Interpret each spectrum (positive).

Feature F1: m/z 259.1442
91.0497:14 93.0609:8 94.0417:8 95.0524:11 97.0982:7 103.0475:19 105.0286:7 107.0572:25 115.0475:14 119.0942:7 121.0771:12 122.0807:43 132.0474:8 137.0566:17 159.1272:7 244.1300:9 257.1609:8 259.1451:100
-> Tentative composition C15H19N2O2+. This scan alone may not settle the call. Much of the strong signal is not assigned to this ion. RT 746 s.

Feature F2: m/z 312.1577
115.0538:1 130.0664:4[C9H8N+ loss of C10H14O3] 143.0759:2 154.0705:1 156.0814:1 167.0745:4 168.0868:2 266.1537:2[C18H20NO+ loss of CH2O2] 284.1537:2 294.1469:37[C19H20NO2+ loss of H2O] 295.1499:9 296.1548:1 312.1592:100[C19H22NO3+ precursor]
-> Ion C19H22NO3+, likely [M+H]+ of C19H21NO3; structure open. (p = 0.74). RT 750 s.

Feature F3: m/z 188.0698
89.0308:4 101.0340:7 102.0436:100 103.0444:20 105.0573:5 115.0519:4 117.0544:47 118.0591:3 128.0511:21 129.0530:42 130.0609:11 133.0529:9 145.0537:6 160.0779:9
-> Tentative composition C11H10NO2+. This scan alone may not settle the call. Much of the strong signal is not assigned to this ion. RT 786 s.

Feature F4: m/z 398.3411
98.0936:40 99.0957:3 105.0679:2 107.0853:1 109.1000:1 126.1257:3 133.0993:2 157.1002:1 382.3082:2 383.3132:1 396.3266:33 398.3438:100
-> The ion is C27H44NO+. RT 776 s.

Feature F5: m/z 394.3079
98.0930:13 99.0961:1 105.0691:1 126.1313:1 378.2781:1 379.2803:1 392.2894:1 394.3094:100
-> Ion C27H40NO+, likely [M+H]+ of C27H39NO; structure open. RT 750 s.

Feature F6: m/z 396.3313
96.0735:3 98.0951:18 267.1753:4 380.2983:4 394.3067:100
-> Tentative composition C27H42NO+. RT 763 s.

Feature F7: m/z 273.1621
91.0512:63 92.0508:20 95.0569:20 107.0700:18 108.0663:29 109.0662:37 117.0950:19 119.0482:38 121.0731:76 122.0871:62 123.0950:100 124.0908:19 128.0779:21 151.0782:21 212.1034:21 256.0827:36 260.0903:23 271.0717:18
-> Tentative composition C16H21N2O2+. This scan alone may not settle the call. RT 806 s.

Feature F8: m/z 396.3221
98.0944:100[C6H12N+] 105.0672:5 107.0835:5[C8H11+] 109.0993:5[C8H13+] 119.0830:4 121.0983:4 126.1254:14[C8H16N+] 131.0830:5[C10H11+] 133.0990:7[C10H13+] 145.1001:7[C11H13+] 147.1153:6[C11H15+] 150.1263:4 157.1001:9[C12H13+] 159.1149:7[C12H15+] 382.3105:9[C26H40NO+ loss of CH2] 396.3265:28[C27H42NO+ precursor]
-> Ion C27H42NO+, likely [M+H]+ of C27H41NO; structure open. Likely class: Steroids and steroid derivatives. (p = 0.77). RT 779 s.

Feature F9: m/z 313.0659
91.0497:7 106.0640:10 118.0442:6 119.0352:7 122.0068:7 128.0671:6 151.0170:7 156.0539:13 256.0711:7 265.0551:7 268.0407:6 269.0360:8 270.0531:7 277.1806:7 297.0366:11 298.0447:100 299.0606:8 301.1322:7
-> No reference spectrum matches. Tentative formulas, best first: C12H13N2O8+ (71% of fragment height). RT 781 s.

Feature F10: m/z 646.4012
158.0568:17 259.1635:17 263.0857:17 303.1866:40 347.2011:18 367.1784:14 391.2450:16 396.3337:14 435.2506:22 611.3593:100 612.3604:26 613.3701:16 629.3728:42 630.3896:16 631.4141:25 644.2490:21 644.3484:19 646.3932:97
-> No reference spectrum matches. No formula scored well. Neutral losses: NH3 to 629.3728, H2O + NH3 to 611.3593. RT 772 s.

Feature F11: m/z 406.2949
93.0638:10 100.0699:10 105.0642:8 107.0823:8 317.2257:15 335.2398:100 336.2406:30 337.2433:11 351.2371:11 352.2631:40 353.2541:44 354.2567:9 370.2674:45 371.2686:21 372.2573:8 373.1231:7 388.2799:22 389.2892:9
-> Tentative composition C24H40NO4+. RT 784 s.

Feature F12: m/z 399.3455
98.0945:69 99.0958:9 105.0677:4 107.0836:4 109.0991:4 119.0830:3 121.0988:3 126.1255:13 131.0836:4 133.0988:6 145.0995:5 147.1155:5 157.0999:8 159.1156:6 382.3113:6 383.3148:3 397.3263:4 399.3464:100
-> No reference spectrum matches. No formula scored well. Small ions: 126.1255 C8H16N+, 98.0945 C6H12N+. RT 778 s.

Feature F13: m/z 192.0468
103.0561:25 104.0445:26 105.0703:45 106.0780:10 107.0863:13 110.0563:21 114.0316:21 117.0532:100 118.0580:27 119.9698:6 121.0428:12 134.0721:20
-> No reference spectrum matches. No formula scored well. Small ions: 117.0532 C5H9O3+. RT 775 s.

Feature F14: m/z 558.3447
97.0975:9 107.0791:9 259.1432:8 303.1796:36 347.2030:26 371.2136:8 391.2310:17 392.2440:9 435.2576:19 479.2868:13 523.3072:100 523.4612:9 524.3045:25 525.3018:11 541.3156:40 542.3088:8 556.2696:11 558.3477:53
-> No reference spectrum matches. Tentative formulas, best first: C33H44N5O3+ (85% of fragment height). Neutral losses: NH3 to 541.3156, H2O + NH3 to 523.3072. Small ions: 107.0791 C3H11N2O2+. RT 753 s.

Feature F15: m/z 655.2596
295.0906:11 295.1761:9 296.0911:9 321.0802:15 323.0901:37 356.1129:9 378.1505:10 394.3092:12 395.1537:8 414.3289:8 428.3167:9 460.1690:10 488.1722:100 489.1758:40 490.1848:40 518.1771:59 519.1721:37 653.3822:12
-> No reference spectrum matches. No formula scored well. RT 751 s.

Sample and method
Species: Bacteria (unidentified marine isolate)
MS platform: micrOTOF-Q II
This injection: medium: A1 liquid medium; method: C18 reverse phase, ESI positive, micrOTOF-Q II; insecticidal activity class: C; material: bacterial culture extract; extract: ethyl acetate
Project: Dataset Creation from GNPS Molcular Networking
Tags: Marine, Bacteria
